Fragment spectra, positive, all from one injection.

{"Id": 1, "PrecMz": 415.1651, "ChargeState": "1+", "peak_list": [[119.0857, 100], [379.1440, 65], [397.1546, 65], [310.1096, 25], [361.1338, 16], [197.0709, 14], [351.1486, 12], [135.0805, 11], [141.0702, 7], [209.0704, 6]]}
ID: Precursor loses H2O to 397.1546, 2 H2O to 379.1440, 3 H2O to 361.1338. Formula candidates: C17H27N4O6S+ 0.32. RT = 6.5 min

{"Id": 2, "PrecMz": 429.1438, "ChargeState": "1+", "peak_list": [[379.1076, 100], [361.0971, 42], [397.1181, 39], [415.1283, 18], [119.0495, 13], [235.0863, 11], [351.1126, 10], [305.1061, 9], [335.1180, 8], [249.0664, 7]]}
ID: Precursor loses CH4O to 397.1181. Formula candidates: C17H25N4O7S+ 0.15. RT = 6.5 min

{"Id": 3, "PrecMz": 499.1873, "ChargeState": "1+", "peak_list": [[463.1651, 100, "C29H23N2O4+ (loss of 2 H2O)"], [481.1757, 71, "C29H25N2O5+ (loss of H2O)"], [499.1862, 17, "precursor"], [435.1701, 9], [251.0813, 9], [419.1753, 8, "C28H23N2O2+ (loss of CH4O4)"], [261.0636, 5], [317.0918, 5], [445.1544, 4], [333.0868, 4]]}
ID: C29H27N2O6+; most likely C29H26N2O6 as [M+H]+. No structure assigned. (p = 0.81). RT = 6.5 min

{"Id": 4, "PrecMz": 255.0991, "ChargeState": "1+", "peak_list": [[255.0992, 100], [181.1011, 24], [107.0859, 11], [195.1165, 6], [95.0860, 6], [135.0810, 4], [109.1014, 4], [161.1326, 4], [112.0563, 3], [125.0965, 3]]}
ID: Unknown. RT = 6.5 min

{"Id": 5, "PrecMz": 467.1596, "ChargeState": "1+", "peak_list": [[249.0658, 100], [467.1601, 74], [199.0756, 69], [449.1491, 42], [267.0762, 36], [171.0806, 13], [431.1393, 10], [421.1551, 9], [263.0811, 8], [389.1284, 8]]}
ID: Precursor loses H2O to 449.1491. Formula candidates: C20H27N4O7S+ 0.33. RT = 6.5 min

{"Id": 6, "PrecMz": 495.1554, "ChargeState": "1+", "peak_list": [[477.1447, 100, "C29H21N2O5+ (loss of H2O)"], [433.1547, 81, "C28H21N2O3+ (loss of CH2O3)"], [459.1335, 37], [171.0804, 34, "C12H11O+"], [153.0698, 32, "C12H9+"], [199.0754, 31, "C13H11O2+"], [235.0863, 29], [155.0855, 28, "C12H11+"], [350.1050, 26, "C23H14N2O2+•"], [261.0660, 22, "C16H9N2O2+"]]}
ID: C29H23N2O6+; most likely C29H22N2O6 as [M+H]+. No structure assigned. (p = 0.75). RT = 6.6 min.
Chance of each structure for C29H22N2O6 [M+H]+: COc1ccc(-n2cc(-c3ccc(C(=O)O)c(CO)c3)c3cc(-c4ccc(C(=O)O)cc4)cnc32)cc1 0.21 | something else 0.79

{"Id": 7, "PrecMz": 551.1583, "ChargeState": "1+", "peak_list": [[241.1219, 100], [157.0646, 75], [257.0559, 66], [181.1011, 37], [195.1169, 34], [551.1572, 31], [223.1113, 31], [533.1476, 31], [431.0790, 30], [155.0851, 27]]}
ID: Precursor loses H2O to 533.1476. RT = 6.5 min

{"Id": 8, "PrecMz": 485.2071, "ChargeState": "1+", "peak_list": [[467.1966, 100, "C29H27N2O4+ (loss of H2O)"], [449.1862, 60, "C29H25N2O3+ (loss of 2 H2O)"], [421.1910, 58, "C28H25N2O2+ (loss of CH2O2 + H2O)"], [485.2069, 53, "precursor"], [251.0813, 33], [207.0914, 16], [235.0863, 14], [261.1021, 8, "C17H13N2O+"], [222.0788, 7], [277.0970, 6]]}
ID: C29H29N2O5+; most likely C29H28N2O5 as [M+H]+. No structure assigned. (p = 0.76). RT = 6.5 min

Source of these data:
Organism: Pseudomonas chlororaphis
MS platform: Q-Exactive
Study design: Non-targeted MS/MS screening of three Pseudomonas isolates from agricultural soils that produce surfactant molecules. Cultures of each strain were analysed, apparently at different conditions or extraction types, alongside blanks and a QC.
Strain: SMMP3
Title: Non-targted MS/MS Natural Product Screening of Pseudomonas strains
